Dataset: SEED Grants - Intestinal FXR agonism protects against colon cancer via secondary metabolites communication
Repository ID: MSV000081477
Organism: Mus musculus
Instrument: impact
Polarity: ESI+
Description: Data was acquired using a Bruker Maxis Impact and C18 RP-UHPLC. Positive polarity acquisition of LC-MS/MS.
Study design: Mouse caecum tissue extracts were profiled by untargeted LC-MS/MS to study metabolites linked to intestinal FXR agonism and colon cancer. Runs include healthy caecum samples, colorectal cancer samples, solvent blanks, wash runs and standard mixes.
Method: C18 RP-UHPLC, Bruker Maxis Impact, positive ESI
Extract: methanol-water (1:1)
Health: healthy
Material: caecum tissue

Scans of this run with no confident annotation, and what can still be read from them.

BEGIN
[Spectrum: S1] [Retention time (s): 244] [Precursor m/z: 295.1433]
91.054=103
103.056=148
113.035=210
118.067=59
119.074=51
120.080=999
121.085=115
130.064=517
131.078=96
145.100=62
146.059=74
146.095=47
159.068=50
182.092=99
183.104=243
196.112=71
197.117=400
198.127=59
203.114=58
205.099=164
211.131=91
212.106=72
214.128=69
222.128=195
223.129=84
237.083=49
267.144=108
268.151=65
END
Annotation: Tentative composition C18H19N2O2+. Estimated probability 0.52.
Peak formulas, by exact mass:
222.128 C16H16N+ loss of C2H3NO2
198.127 C14H16N+ loss of C4H3NO2
196.112 C14H14N+ loss of C4H5NO2
183.104 C13H13N+•
146.095 C10H12N+
146.059 C9H8NO+
145.100 C11H13+
130.064 C9H8N+
120.080 C8H10N+
113.035 C4H5N2O2+
91.054 C7H7+

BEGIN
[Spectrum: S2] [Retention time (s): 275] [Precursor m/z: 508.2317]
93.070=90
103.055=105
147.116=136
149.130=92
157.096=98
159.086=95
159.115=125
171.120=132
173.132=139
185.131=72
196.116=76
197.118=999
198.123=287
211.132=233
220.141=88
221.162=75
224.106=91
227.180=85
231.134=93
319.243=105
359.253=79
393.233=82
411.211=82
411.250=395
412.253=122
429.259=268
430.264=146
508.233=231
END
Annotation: Small ions: 173.132 C13H17+, 147.116 C11H15+, 93.070 C7H9+.

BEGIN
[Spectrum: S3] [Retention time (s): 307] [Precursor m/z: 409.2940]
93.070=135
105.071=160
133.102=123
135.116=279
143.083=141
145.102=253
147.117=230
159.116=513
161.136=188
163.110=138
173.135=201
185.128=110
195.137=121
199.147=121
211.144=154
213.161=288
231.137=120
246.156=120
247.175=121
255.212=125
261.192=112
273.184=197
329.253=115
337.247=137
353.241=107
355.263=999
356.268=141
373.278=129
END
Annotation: Ion formula C24H41O5+; adduct and structure open.

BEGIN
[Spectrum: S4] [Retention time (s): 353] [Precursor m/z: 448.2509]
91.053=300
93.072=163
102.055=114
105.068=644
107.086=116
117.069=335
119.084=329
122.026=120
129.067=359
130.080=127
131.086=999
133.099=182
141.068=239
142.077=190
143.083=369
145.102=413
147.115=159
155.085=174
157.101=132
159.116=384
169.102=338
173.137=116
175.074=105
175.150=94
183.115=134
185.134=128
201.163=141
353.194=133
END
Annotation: Small ions: 159.116 C12H15+, 157.101 C12H13+, 131.086 C10H11+, 107.086 C8H11+, 102.055 C4H8NO2+, 91.053 C7H7+. Often a marker: 91.053 (benzyl or tropylium); isomers are possible.

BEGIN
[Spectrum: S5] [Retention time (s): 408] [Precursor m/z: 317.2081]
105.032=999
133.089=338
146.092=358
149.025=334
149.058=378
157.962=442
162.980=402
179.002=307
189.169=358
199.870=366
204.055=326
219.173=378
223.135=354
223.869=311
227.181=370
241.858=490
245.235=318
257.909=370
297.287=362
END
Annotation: Tentative composition C18H30NaO3+. A better scan would help confirm this.

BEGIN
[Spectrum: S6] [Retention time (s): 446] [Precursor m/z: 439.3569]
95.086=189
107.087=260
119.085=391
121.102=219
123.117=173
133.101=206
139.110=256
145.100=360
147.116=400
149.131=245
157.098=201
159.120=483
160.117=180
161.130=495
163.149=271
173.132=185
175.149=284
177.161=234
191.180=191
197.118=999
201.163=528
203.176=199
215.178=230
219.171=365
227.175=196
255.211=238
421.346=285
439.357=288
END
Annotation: Ion formula C30H47O2+; adduct and structure open.

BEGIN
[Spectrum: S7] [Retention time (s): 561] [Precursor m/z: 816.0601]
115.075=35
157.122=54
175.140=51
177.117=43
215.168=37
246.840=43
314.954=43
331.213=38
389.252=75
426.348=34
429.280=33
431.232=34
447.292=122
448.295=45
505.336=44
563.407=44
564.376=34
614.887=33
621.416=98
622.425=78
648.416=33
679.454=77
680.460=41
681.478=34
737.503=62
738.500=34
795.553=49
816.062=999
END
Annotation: Small ions: 157.122 C9H17O2+, 115.075 C6H11O2+.

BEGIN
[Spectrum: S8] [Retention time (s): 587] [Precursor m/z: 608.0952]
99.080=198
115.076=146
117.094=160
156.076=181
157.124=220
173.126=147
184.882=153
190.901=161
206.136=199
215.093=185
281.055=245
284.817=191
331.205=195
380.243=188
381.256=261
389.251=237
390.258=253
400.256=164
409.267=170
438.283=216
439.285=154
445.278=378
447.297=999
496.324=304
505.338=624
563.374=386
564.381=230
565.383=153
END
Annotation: Small ions: 115.076 C6H11O2+, 99.080 C6H11O+.

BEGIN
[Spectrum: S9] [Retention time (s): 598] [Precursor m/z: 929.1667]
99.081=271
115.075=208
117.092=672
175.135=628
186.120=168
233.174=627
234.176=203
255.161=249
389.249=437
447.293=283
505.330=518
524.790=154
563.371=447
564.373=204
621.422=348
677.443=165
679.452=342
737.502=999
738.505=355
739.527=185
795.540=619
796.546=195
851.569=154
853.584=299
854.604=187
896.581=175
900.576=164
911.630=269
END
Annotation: Small ions: 115.075 C6H11O2+.

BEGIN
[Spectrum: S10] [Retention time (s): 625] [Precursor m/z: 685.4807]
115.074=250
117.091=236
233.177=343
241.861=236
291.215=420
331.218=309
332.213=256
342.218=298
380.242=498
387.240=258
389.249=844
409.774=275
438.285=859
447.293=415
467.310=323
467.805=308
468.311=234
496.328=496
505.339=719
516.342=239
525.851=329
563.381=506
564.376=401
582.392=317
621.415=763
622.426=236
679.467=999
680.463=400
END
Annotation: Small ions: 117.091 C6H13O2+.

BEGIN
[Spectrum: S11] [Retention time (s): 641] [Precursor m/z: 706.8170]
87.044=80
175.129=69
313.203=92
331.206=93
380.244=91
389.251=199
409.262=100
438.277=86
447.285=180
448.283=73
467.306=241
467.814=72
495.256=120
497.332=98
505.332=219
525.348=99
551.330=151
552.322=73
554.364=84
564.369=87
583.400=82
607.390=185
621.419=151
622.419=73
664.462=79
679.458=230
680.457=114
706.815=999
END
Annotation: Small ions: 87.044 C4H7O2+.
